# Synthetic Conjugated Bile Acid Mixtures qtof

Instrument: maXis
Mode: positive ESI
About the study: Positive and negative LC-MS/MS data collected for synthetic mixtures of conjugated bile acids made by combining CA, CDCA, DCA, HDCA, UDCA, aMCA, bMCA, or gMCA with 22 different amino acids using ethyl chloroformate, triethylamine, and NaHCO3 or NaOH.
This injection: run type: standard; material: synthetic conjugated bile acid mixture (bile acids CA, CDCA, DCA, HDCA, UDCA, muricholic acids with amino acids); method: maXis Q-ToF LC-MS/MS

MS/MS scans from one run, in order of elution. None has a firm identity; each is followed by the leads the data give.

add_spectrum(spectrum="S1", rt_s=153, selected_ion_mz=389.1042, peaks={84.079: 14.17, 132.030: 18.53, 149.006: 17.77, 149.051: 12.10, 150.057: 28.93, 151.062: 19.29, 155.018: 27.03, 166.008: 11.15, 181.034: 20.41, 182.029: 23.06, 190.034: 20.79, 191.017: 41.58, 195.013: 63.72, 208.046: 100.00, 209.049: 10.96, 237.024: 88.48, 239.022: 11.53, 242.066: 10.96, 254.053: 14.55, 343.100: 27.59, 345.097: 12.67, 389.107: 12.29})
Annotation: Probably not a sample metabolite as such: calcium adduct ion, CaC11H27NO9S+.

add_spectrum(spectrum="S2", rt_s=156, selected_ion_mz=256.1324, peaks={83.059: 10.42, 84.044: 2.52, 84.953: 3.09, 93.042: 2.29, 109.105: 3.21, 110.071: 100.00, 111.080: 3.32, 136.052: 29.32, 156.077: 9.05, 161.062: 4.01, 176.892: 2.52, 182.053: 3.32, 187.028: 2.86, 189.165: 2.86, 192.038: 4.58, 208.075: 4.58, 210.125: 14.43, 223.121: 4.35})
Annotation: Small ions: 110.071 C5H8N3+. Formula candidates: C8H22N3O4S+, score 0.28. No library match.

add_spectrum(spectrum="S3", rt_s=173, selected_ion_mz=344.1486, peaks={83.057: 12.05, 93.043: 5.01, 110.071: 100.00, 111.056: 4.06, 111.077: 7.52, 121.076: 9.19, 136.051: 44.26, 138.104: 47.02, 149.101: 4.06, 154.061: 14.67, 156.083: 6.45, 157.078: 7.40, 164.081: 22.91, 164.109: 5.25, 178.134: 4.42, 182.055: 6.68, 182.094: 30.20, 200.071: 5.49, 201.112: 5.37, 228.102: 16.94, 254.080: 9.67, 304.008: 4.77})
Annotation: Small ions: 164.109 C10H14NO+, 156.083 C11H10N+, 154.061 C6H8N3O2+, 110.071 C5H8N3+. No formula scored well. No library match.

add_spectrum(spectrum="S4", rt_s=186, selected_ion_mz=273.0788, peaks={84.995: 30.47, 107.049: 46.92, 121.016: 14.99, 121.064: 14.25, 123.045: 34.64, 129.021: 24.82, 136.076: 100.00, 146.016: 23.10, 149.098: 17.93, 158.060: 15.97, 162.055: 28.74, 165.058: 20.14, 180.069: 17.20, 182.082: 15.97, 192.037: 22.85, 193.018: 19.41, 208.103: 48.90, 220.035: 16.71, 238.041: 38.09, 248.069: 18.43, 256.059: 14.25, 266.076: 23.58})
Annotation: No formula scored well. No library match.

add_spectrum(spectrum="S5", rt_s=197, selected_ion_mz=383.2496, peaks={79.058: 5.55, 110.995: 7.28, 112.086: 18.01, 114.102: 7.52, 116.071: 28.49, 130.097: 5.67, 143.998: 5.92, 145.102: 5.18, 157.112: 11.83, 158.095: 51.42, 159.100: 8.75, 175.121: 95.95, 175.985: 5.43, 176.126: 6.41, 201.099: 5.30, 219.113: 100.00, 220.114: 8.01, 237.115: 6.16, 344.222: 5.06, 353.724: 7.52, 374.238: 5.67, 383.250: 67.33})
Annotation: Small ions: 145.102 C11H13+, 116.071 C5H10NO2+. No formula scored well. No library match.

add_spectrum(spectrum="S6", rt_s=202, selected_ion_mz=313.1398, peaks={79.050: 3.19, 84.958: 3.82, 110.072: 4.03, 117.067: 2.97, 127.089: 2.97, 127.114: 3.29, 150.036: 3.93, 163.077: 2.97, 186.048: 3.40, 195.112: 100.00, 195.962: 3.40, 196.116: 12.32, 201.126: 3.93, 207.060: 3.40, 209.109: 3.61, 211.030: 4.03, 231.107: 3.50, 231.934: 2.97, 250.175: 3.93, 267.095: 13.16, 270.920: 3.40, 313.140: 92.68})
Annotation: Formula candidates: C14H21N2O6+, score 0.09. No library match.

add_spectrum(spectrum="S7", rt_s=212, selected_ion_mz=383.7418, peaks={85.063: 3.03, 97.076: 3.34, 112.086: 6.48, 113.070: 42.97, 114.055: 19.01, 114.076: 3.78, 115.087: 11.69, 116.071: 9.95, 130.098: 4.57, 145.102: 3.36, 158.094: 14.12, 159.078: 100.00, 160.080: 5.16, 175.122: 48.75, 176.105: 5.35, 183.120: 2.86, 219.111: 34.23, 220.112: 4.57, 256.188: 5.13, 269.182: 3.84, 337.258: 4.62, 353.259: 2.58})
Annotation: Small ions: 116.071 C5H10NO2+, 115.087 C5H11N2O+, 114.055 C5H8NO2+. No formula scored well. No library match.

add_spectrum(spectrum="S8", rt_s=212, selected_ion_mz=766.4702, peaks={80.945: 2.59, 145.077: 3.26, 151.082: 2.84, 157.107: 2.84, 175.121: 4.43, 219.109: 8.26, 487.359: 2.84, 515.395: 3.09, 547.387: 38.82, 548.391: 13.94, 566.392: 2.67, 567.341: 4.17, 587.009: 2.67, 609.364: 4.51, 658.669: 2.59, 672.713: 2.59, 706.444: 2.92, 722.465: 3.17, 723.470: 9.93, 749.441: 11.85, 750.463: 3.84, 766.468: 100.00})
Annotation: Losses from the precursor: HNCO to 723.470. Small ions: 145.077 C9H9N2+. No formula scored well. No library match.

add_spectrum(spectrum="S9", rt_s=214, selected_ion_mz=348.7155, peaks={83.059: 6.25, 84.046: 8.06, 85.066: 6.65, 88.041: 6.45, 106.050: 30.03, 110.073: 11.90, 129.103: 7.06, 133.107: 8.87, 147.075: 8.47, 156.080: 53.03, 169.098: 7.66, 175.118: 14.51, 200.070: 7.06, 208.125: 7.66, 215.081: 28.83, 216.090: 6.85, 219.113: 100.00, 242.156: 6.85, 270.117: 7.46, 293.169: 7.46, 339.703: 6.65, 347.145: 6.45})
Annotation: Small ions: 106.050 C3H8NO3+, 85.066 C5H9O+. No formula scored well. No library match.

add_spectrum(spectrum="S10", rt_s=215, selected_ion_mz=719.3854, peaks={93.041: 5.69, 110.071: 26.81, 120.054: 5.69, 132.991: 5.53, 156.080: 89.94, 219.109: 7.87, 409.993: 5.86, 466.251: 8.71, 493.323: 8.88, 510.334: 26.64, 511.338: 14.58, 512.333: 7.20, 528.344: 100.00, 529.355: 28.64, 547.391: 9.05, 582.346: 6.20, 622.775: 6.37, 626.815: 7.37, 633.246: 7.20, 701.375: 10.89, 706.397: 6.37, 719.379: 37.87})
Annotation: Losses from the precursor: H2O to 701.375. No formula scored well. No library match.

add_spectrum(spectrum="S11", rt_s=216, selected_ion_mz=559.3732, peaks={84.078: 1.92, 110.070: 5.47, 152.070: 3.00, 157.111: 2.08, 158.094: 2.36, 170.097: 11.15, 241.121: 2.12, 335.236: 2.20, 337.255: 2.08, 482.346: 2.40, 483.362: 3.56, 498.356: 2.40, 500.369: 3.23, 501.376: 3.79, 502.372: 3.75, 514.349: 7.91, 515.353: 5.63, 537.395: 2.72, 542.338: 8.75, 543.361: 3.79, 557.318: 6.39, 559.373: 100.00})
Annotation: C30H52N2NaO6+; most likely C30H52N2O6 as [M+Na]+. No structure assigned.

add_spectrum(spectrum="S12", rt_s=224, selected_ion_mz=707.3575, peaks={155.016: 22.80, 159.118: (8.12, "C12H15+"), 175.119: 12.01, 182.030: (13.57, "C4H8NO7+"), 228.036: (11.54, "C5H10NO9+"), 237.027: (16.81, "C7H9O9+"), 254.047: (13.11, "C14H8NO4+"), 271.079: 18.10, 300.056: (25.22, "C12H14NO6S+"), 317.083: 100.00, 337.257: (28.25, "C21H37OS+"), 338.258: 9.88, 461.095: 8.22, 547.388: (69.34, "C33H55O4S+"), 548.389: 23.83, 625.328: 23.18, 653.330: (21.33, "C36H49N2O7S+ (3 H2O lost)"), 654.323: 8.22, 671.333: 86.04, 672.334: 44.24, 689.351: (22.07, "C36H53N2O9S+ (H2O lost)"), 707.359: (46.17, "C36H55N2O10S+ (precursor)")})
Annotation: Best ion formula, uncertain: C36H55N2O10S+. Likely class: Steroids and steroid derivatives.

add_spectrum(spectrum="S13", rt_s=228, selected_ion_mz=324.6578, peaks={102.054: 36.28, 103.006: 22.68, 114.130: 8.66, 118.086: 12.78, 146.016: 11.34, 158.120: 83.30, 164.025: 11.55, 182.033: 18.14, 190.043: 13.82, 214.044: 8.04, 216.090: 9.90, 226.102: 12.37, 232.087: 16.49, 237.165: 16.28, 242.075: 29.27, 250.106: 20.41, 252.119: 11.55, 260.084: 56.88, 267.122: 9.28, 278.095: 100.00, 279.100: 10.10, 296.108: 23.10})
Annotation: Small ions: 118.086 C5H12NO2+. No formula scored well. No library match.

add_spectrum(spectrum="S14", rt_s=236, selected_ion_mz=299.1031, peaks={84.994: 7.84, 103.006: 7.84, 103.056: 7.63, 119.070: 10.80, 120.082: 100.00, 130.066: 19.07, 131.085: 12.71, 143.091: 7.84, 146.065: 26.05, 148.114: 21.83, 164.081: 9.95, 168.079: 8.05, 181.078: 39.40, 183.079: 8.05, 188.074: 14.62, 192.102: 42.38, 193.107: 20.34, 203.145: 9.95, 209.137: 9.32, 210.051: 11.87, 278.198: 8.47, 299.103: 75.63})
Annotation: Small ions: 130.066 C9H8N+, 120.082 C8H10N+. No formula scored well. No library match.

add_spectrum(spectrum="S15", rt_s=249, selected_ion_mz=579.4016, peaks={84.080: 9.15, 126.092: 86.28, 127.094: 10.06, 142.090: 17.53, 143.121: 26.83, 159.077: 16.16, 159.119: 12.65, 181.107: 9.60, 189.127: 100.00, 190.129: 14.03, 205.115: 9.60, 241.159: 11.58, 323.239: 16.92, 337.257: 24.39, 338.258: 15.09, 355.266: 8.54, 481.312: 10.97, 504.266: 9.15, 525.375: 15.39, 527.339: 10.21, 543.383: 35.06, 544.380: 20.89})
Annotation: C32H55N2O7+; most likely C32H54N2O7 as [M+H]+. No structure assigned.

add_spectrum(spectrum="S16", rt_s=251, selected_ion_mz=505.3653, peaks={102.055: (6.41, "C4H8NO2+"), 115.087: (100.00, "C5H11N2O+"), 116.085: 9.45, 121.032: 4.32, 133.060: 6.41, 133.101: 4.67, 151.121: 4.43, 161.133: (10.85, "C12H17+"), 185.127: 5.83, 214.131: 4.43, 227.148: 6.77, 237.165: (12.95, "C18H21+"), 239.178: (5.13, "C13H23N2O2+"), 319.242: 6.65, 335.243: 5.13, 337.253: 6.77, 338.260: 4.55, 355.266: (4.43, "C24H35O2+"), 418.271: 5.48, 451.331: 7.00, 469.343: (22.06, "C29H45N2O3+ (2 H2O lost)"), 470.343: 4.90})
Annotation: C29H49N2O5+; most likely C29H48N2O5 as [M+H]+. No structure assigned. Likely class: Steroids and steroid derivatives.

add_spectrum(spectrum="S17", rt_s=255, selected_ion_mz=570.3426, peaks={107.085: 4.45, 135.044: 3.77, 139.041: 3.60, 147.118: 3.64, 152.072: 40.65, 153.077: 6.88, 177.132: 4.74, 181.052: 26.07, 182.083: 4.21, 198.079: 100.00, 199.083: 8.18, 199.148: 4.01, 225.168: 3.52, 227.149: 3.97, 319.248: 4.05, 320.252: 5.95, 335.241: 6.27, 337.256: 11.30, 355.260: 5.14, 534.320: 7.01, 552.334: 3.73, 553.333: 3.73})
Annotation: C33H48NO7+; most likely C33H47NO7 as [M+H]+. No structure assigned. Some main peaks are unassigned, so the spectrum may be mixed.

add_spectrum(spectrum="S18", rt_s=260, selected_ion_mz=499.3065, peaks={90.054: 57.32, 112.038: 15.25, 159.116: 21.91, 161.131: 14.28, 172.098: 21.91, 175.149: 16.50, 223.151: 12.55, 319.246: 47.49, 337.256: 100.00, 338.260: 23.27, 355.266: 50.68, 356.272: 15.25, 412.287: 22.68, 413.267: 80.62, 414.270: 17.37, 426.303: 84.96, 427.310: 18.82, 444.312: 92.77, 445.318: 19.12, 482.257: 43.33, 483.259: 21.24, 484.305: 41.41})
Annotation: Losses from the precursor: C6H10O5 to 337.256, C6H12O6 to 319.246. Small ions: 90.054 C3H8NO2+. No formula scored well. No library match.

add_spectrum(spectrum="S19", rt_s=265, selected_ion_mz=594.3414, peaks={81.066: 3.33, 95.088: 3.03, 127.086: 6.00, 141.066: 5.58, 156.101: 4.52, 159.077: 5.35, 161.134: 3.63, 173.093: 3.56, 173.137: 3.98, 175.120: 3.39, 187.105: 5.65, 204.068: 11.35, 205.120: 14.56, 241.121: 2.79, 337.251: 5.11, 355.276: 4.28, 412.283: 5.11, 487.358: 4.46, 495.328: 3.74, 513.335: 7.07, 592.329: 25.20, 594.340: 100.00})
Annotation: Composition C33H49NNaO7+; not identified further. A better scan would help confirm this.

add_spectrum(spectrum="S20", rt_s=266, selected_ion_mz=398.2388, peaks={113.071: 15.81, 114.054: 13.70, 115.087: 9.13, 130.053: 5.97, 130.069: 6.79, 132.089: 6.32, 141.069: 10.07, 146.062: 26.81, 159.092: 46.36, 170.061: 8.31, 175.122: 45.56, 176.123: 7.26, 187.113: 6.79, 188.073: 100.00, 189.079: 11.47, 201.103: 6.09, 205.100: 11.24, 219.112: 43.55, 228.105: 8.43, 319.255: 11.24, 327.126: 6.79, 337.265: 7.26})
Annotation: Small ions: 159.092 C10H11N2+, 115.087 C5H11N2O+. No formula scored well. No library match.

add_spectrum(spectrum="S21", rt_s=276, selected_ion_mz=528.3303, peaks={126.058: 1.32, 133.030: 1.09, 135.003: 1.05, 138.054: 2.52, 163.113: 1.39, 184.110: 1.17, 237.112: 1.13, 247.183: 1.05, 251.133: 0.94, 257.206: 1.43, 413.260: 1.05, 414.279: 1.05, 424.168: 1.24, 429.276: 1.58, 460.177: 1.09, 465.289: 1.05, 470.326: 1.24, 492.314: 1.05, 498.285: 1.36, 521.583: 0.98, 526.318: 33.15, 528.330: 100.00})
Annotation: Best ion formula, uncertain: C29H47NNaO6+.

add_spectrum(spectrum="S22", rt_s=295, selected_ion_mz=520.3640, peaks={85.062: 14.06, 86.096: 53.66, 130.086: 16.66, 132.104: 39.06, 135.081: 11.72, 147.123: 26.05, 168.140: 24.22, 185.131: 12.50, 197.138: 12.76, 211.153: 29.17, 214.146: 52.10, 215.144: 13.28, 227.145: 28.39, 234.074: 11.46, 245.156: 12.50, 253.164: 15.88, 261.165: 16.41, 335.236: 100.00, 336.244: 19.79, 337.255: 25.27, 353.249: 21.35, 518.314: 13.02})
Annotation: Composition C30H50NO6+; not identified further. Some main peaks are unassigned, so the spectrum may be mixed.
